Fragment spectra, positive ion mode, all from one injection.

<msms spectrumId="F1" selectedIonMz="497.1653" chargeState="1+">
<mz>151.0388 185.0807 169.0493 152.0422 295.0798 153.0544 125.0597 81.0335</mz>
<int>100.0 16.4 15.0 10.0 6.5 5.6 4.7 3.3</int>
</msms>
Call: Tentatively COc1cc(C(=O)OCC2OC(Oc3cc(OC)c(OC)c(OC)c3)C(O)C(O)C2O)ccc1O or a related isomer (C23H28O12, [M+H]+). Likely class: Tannins. RT = 2.9 min.
Possible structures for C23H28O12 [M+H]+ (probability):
  COc1cc(C(=O)OCC2OC(Oc3cc(OC)c(OC)c(OC)c3)C(O)C(O)C2O)ccc1O (42%)
  not listed (58%)
Annotated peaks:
  125.0597 = C7H9O2+
  151.0388 = C8H7O3+
  153.0544 = C8H9O3+
  169.0493 = C8H9O4+
  185.0807 = C9H13O4+
  295.0798 = C14H15O7+

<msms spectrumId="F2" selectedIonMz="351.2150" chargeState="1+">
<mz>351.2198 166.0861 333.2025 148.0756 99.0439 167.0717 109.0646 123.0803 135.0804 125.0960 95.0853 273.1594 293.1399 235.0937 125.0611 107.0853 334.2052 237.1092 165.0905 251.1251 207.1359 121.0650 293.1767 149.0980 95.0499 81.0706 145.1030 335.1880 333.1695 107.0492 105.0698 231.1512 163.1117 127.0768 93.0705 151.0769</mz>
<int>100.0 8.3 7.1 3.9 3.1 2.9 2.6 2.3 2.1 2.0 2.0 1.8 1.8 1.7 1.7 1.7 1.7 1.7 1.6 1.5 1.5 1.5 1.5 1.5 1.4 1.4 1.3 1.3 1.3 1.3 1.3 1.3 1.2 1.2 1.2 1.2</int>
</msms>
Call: Small ions: 107.0853 C8H11+, 105.0698 C8H9+, 95.0853 C7H11+, 95.0499 C6H7O+, 93.0705 C7H9+, 81.0706 C6H9+. RT = 2.9 min

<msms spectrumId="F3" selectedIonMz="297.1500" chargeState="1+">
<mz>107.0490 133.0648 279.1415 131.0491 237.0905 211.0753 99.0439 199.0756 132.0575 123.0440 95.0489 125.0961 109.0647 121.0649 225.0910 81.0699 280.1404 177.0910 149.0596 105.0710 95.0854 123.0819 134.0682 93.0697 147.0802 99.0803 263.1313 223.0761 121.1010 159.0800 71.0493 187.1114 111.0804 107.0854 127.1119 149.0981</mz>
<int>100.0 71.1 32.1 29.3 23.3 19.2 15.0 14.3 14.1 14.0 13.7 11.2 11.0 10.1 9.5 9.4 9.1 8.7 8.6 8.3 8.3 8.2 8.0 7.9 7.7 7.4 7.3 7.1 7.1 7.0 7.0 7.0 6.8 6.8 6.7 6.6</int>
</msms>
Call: C19H21O3+; most likely C19H20O3 as [M+H]+. No structure assigned. RT = 2.9 min.
Annotated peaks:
  71.0493 = C4H7O+
  81.0699 = C6H9+
  93.0697 = C7H9+
  95.0489 = C6H7O+
  95.0854 = C7H11+
  99.0439 = C5H7O2+ (C14H14O lost)
  99.0803 = C6H11O+ (C13H10O2 lost)
  105.0710 = C8H9+ (C11H12O3 lost)
  107.0490 = C7H7O+ (C12H14O2 lost)
  107.0854 = C8H11+ (C11H10O3 lost)
  109.0647 = C7H9O+ (C12H12O2 lost)
  111.0804 = C7H11O+ (C12H10O2 lost)
  121.0649 = C8H9O+ (C11H12O2 lost)
  121.1010 = C9H13+ (C10H8O3 lost)
  123.0440 = C7H7O2+ (C12H14O lost)
  127.1119 = C8H15O+ (C11H6O2 lost)
  131.0491 = C9H7O+ (C10H14O2 lost)
  133.0648 = C9H9O+ (C10H12O2 lost)
  147.0802 = C10H11O+ (C9H10O2 lost)
  149.0596 = C9H9O2+ (C10H12O lost)
  159.0800 = C11H11O+ (C8H10O2 lost)
  177.0910 = C11H13O2+ (C8H8O lost)
  187.1114 = C13H15O+ (C6H6O2 lost)
  199.0756 = C13H11O2+ (C6H10O lost)
  211.0753 = C14H11O2+ (C5H10O lost)
  223.0761 = C15H11O2+ (C4H10O lost)
  225.0910 = C15H13O2+ (C4H8O lost)
  237.0905 = C16H13O2+ (C3H8O lost)

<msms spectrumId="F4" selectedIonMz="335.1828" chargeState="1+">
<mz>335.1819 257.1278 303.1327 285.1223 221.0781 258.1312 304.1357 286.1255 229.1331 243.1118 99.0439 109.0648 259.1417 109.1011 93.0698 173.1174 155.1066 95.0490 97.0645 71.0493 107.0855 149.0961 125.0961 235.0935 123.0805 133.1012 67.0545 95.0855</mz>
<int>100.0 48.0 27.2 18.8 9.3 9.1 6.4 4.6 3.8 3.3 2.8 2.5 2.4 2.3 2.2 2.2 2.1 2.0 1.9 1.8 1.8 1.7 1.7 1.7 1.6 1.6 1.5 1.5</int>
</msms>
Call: Ion formula probably C17H28NaO5+. This scan alone may not settle the call. RT = 2.9 min

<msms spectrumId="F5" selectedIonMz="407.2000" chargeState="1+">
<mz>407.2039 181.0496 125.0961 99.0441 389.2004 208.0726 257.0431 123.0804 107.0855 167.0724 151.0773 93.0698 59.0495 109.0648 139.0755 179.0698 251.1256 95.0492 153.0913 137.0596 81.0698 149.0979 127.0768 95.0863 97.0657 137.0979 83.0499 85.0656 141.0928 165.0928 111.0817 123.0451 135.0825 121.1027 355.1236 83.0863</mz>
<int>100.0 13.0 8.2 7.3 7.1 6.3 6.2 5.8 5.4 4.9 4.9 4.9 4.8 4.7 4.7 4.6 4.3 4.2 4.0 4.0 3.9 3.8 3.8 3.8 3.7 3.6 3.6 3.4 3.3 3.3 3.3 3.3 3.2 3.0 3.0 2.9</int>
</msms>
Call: C20H32NaO7+; most likely C20H32O7 as [M+Na]+. No structure assigned. RT = 3.0 min.
Annotated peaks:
  59.0495 = C3H7O+
  81.0698 = C6H9+
  83.0499 = C5H7O+
  83.0863 = C6H11+
  85.0656 = C5H9O+
  93.0698 = C7H9+
  95.0492 = C6H7O+
  95.0863 = C7H11+
  97.0657 = C6H9O+
  99.0441 = C5H7O2+
  107.0855 = C8H11+
  109.0648 = C7H9O+
  123.0451 = C7H7O2+
  137.0596 = C8H9O2+
  139.0755 = C8H11O2+
  153.0913 = C9H13O2+
  179.0698 = C10H11O3+
  181.0496 = C9H9O4+
  407.2039 = precursor

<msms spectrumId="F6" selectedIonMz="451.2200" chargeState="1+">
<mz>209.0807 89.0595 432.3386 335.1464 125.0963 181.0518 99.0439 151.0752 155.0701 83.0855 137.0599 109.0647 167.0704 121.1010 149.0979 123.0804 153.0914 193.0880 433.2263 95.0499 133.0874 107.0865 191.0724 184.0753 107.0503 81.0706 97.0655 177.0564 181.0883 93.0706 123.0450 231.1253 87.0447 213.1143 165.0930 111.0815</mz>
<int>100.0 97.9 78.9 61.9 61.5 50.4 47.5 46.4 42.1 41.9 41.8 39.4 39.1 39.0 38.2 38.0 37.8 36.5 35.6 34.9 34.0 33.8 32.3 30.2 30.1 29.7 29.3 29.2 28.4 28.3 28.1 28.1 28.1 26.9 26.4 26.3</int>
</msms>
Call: Small ions: 123.0450 C7H7O2+, 121.1010 C9H13+, 111.0815 C7H11O+, 107.0865 C8H11+, 107.0503 C7H7O+, 97.0655 C6H9O+, 95.0499 C6H7O+, 93.0706 C7H9+, 89.0595 C4H9O2+, 87.0447 C4H7O2+, 83.0855 C6H11+, 81.0706 C6H9+. Often a marker: 89.0595 (polyethylene glycol unit); isomers are possible. RT = 3.0 min

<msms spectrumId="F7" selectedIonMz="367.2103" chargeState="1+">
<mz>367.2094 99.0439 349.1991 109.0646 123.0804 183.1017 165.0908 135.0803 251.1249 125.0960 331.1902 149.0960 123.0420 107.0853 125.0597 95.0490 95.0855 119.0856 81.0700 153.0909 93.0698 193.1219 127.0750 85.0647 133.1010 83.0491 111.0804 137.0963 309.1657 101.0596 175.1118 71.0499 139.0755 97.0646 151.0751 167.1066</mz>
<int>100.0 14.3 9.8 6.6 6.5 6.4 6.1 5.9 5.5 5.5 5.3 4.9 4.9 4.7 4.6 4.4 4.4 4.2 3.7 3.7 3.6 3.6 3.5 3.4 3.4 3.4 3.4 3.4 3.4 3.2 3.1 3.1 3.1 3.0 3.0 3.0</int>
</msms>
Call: Ion formula C20H31O6+; adduct and structure open. This scan alone may not settle the call. RT = 3.1 min.
Annotated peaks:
  71.0499 = C4H7O+
  81.0700 = C6H9+
  83.0491 = C5H7O+
  85.0647 = C5H9O+
  93.0698 = C7H9+
  95.0490 = C6H7O+
  95.0855 = C7H11+
  97.0646 = C6H9O+
  99.0439 = C5H7O2+
  101.0596 = C5H9O2+
  107.0853 = C8H11+
  109.0646 = C7H9O+
  111.0804 = C7H11O+
  119.0856 = C9H11+
  125.0597 = C7H9O2+
  127.0750 = C7H11O2+
  133.1010 = C10H13+
  135.0803 = C9H11O+
  137.0963 = C9H13O+
  139.0755 = C8H11O2+
  149.0960 = C10H13O+
  151.0751 = C9H11O2+
  153.0909 = C9H13O2+
  165.0908 = C10H13O2+
  167.1066 = C10H15O2+
  175.1118 = C12H15O+ (C8H16O5 lost)
  183.1017 = C10H15O3+ (C10H16O3 lost)
  193.1219 = C12H17O2+ (C8H14O4 lost)
  331.1902 = C20H27O4+ (2 H2O lost)
  349.1991 = C20H29O5+ (H2O lost)
  367.2094 = precursor

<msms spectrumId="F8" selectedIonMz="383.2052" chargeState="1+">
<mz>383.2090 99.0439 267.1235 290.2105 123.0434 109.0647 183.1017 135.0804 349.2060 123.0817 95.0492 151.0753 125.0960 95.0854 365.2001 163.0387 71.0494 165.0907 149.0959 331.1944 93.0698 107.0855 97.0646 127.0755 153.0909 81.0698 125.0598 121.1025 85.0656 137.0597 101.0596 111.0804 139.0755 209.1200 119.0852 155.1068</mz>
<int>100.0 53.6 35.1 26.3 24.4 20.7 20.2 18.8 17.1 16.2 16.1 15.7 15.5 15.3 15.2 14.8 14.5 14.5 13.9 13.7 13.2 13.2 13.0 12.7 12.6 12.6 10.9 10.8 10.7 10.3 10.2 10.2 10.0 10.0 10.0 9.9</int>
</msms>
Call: Small ions: 119.0852 C9H11+, 107.0855 C8H11+, 95.0854 C7H11+, 93.0698 C7H9+, 85.0656 C5H9O+, 81.0698 C6H9+. Ranked ion formulas (unconfirmed): C20H31O7+ 0.36. RT = 3.1 min

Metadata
Sample origin: Homo sapiens
MS platform: Q Exactive
Preparation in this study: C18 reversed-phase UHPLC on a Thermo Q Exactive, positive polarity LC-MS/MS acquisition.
Method: C18 RP-UHPLC, positive mode, Q Exactive
Material: feces
Title: ONR HumanStudy
Keywords: Sleep
Repository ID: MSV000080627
